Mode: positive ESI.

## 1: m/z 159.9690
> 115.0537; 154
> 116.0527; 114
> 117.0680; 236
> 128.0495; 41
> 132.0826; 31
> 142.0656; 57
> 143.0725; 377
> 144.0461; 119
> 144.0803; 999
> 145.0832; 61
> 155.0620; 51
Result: Formula: undetermined. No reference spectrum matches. RT 1.4 min.

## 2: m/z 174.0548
> 90.9029; 36
> 128.0496; 999 "C9H6N+ (CH2O2 lost)"
> 129.0515; 106
> 146.0600; 469 "C9H8NO+ (CO lost)"
> 147.0638; 41
Result: Tentatively 2-quinolinecarboxylic acid, O=C(O)c1ccc2ccccc2n1 (C10H7NO2, [M+H]+). RT 1.4 min.
Ranked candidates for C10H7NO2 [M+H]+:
  2-quinolinecarboxylic acid, O=C(O)c1ccc2ccccc2n1, p=0.64
  none of these, p=0.36

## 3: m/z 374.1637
> 111.0265; 58 "C6H7S+"
> 131.0019; 70
> 133.0678; 48 "C6H13OS+"
> 143.0168; 37 "C6H7O2S+"
> 144.1016; 52 "C7H14NO2+"
> 149.0126; 47
> 151.0630; 36 "C8H9NO2+•"
> 152.0691; 39
> 154.0897; 42
> 167.0218; 46 "C7H5NO4+•"
> 175.0589; 39
> 181.0683; 38 "C10H13OS+ (C7H15NO5 lost)"
> 193.0689; 115 "C11H13OS+ (C6H15NO5 lost)"
> 206.0852; 96 "C8H16NO3S+ (C9H12O3 lost)"
> 328.1629; 119
> 338.1442; 46
> 356.1533; 360 "C17H26NO5S+ (H2O lost)"
> 357.1446; 56
> 374.1639; 999 "precursor"
Result: Tentative composition C17H28NO6S+. This scan alone may not settle the call. RT 2.4 min.

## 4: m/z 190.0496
> 84.9602; 62
> 116.0486; 435 "C8H6N+ (C2H2O3 lost)"
> 144.0440; 464 "C9H6NO+ (CH2O2 lost)"
> 145.0491; 52
> 162.0553; 999 "C9H8NO2+ (CO lost)"
> 163.0582; 133
Result: Tentatively Kynurenic acid, O=C(O)c1cc(=O)c2ccccc2[nH]1 or a related isomer (C10H7NO3, [M+H]+). Likely class: Quinolines and derivatives. RT 1.6 min.
Ranked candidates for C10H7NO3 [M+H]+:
  Kynurenic acid, O=C(O)c1cc(=O)c2ccccc2[nH]1, p=0.46
  8-hydroxy-2-quinolinecarboxylic acid, O=C(O)c1ccc2cccc(O)c2n1, p=0.05
  none of these, p=0.49

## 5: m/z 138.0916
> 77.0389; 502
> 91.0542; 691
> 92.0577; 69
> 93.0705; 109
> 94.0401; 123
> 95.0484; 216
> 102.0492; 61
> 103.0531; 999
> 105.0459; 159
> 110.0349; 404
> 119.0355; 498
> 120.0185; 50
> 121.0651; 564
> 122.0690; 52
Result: Composition C8H12NO+; not identified further. This scan alone may not settle the call. RT 0.4 min.

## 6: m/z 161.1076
> 76.9290; 34
> 78.0431; 34
> 91.0548; 58 "C7H7+ (C3H6N2 lost)"
> 115.0535; 171 "C9H7+ (CH6N2 lost)"
> 116.0533; 58
> 117.0683; 204
> 118.0672; 41
> 127.0535; 64
> 129.0620; 40
> 132.0811; 34
> 143.0741; 428
> 144.0447; 112
> 144.0804; 999 "C10H10N+ (NH3 lost)"
> 145.0827; 143
> 155.0617; 41
Result: [M+H]+ of C10H12N2, probably Tryptamine, NCCc1c[nH]c2ccccc12. RT 1.5 min.
Ranked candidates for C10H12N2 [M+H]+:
  Tryptamine, NCCc1c[nH]c2ccccc12, p=0.82
  none of these, p=0.18

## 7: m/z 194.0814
> 91.0544; 35
> 96.0443; 122 "C5H6NO+ (C5H6O2 lost)"
> 107.0499; 86 "C7H7O+ (C3H5NO2 lost)"
> 121.0653; 78 "C8H9O+ (C2H3NO2 lost)"
> 122.0659; 41
> 130.0671; 37
> 131.0502; 78 "C9H7O+ (CH5NO2 lost)"
> 133.0533; 190
> 134.0590; 46
> 135.0408; 63
> 146.0609; 131 "C9H8NO+ (CH4O2 lost)"
> 148.0755; 999 "C9H10NO+ (CH2O2 lost)"
> 149.0795; 105
> 150.0897; 49
> 158.0612; 53
> 161.0475; 53
> 162.0526; 98
> 163.0619; 58
> 176.0704; 193 "C10H10NO2+ (H2O lost)"
> 194.0831; 135 "precursor"
Result: Likely formula C10H11NO3 ([M+H]+, ion C10H12NO3+). RT 0.4 min.
Ranked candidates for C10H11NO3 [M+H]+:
  actarit, CC(=O)Nc1ccc(CC(=O)O)cc1, p=0.07
  3-hydroxy-4-methoxy-3-methyl-1H-indol-2-one, COc1cccc2c1C(C)(O)C(=O)N2, p=0.03
  7-hydroxy-1,2,3,4-tetrahydroisoquinoline-3-carboxylic acid, O=C(O)C1Cc2ccc(O)cc2CN1, p=0.03
  none of these, p=0.87

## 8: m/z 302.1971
> 79.0549; 53 "C6H7+"
> 81.0695; 66 "C6H9+"
> 84.0806; 58 "C5H10N+"
> 95.0855; 64 "C7H11+"
> 101.0248; 63
> 102.0923; 999 "C5H12NO+"
> 103.0950; 59
> 123.1167; 448 "C9H15+ (C6H13NO5 lost)"
> 128.1082; 155
> 166.9999; 54
> 171.0318; 44
> 185.0115; 39
> 208.0984; 47
> 218.0901; 42
> 236.0855; 42
> 302.1952; 291 "precursor"
Result: Tentative composition C15H28NO5+. This scan alone may not settle the call. RT 0.9 min.

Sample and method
Sample origin: Ceratotherium simum simum
Mass spectrometer: maXis
Study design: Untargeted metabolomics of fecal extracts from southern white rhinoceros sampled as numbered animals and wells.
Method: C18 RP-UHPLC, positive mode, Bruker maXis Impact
Extract: methanol
Material: feces
Project: SD Zoo - TheWilds - Maxis
Accession: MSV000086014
